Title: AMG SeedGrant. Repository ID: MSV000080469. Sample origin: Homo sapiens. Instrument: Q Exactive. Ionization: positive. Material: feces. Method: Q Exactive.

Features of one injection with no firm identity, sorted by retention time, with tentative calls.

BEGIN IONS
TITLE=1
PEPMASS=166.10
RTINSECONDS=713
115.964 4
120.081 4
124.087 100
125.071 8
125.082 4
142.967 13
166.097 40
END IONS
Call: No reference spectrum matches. No confident formula.

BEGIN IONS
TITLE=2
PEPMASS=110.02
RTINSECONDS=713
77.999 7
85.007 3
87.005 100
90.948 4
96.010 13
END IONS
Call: Likely magnesium adduct ion: MgC2H4N3O+. (p = 0.92)

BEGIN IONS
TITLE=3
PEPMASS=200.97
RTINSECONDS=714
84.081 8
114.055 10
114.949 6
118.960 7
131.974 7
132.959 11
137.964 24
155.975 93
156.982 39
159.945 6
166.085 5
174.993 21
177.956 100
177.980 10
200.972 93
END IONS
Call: Likely inorganic or metal-containing ion. (p = 0.80)

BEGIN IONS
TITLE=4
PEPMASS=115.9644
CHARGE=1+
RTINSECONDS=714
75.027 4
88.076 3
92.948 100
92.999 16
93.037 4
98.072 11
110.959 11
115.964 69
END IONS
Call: Likely inorganic or metal-containing ion. A better scan would help confirm this. (p = 0.78)

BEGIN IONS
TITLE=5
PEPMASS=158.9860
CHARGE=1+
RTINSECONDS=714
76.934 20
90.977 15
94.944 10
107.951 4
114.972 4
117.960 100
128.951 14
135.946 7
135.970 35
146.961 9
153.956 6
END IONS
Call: Likely inorganic or metal-containing ion. (p = 0.80)

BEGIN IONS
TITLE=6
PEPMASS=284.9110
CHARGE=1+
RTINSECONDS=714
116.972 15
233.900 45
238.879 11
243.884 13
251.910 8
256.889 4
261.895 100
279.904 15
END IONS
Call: Likely inorganic or metal-containing ion. (p = 0.80)

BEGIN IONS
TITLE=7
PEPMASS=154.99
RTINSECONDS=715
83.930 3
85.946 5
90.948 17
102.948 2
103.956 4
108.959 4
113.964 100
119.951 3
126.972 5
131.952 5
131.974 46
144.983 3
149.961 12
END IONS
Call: Likely inorganic or metal-containing ion. (p = 0.80)

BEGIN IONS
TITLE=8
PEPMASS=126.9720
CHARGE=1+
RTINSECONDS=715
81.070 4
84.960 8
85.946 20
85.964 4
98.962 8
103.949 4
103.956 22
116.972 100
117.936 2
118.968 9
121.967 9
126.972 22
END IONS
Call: Likely inorganic or metal-containing ion. (p = 0.80)

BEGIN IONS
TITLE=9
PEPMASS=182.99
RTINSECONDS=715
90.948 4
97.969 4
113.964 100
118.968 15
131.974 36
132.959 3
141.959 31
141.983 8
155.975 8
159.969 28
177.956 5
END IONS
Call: Likely inorganic or metal-containing ion. (p = 0.80)

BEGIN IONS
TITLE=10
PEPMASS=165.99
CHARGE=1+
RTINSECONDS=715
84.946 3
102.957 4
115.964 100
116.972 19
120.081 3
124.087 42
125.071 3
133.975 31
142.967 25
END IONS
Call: Likely inorganic or metal-containing ion. (p = 0.80)

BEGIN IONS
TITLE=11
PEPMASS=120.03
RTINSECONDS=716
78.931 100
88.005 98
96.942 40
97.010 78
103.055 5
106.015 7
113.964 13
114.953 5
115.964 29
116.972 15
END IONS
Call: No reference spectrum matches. No confident formula.

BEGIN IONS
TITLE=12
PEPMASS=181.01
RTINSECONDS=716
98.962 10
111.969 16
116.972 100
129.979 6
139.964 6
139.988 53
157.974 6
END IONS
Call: Likely inorganic or metal-containing ion. (p = 0.80)

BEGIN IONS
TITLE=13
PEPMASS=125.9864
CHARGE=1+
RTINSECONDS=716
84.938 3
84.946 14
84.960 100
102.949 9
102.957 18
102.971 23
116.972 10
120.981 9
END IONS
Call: Likely inorganic or metal-containing ion. (p = 0.80)

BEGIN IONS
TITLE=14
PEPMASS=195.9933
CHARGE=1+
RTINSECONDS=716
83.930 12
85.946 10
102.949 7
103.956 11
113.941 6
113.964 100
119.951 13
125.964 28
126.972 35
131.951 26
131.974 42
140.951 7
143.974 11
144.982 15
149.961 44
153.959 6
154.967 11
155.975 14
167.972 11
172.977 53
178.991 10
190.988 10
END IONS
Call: Likely inorganic or metal-containing ion. (p = 0.80)

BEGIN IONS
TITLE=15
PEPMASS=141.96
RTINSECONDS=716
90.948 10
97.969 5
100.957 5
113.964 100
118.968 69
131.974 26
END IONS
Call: Likely inorganic or metal-containing ion. (p = 0.80)

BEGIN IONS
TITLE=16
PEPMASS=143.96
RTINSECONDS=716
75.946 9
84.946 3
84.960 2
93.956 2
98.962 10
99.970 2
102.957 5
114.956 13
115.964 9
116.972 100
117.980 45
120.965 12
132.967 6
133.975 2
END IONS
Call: Likely inorganic or metal-containing ion. (p = 0.80)

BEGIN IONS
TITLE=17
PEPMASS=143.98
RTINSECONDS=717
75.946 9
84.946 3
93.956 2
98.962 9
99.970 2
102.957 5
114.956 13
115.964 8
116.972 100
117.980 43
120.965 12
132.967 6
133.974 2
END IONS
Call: Likely inorganic or metal-containing ion. (p = 0.80)

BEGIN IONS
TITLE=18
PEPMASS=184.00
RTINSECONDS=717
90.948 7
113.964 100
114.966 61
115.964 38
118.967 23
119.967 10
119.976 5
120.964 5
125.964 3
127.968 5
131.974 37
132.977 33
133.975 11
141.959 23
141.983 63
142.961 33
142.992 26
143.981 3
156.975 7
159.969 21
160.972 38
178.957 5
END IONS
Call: Likely inorganic or metal-containing ion. (p = 0.80)

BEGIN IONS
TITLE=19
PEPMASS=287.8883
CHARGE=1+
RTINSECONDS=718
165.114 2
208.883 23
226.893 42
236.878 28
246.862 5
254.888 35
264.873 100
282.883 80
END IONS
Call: Likely inorganic or metal-containing ion. (p = 0.80)

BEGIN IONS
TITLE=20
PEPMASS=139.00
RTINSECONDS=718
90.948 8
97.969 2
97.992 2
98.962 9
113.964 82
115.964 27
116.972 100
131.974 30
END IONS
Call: Likely inorganic or metal-containing ion. (p = 0.80)

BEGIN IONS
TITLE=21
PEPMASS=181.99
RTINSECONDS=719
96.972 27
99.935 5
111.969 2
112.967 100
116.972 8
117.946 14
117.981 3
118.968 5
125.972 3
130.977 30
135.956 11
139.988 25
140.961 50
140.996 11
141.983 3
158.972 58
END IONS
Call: Likely inorganic or metal-containing ion. (p = 0.80)

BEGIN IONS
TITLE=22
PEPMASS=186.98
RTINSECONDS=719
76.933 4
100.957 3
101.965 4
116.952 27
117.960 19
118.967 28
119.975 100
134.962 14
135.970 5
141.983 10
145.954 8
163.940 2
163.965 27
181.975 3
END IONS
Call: Likely inorganic or metal-containing ion. (p = 0.80)
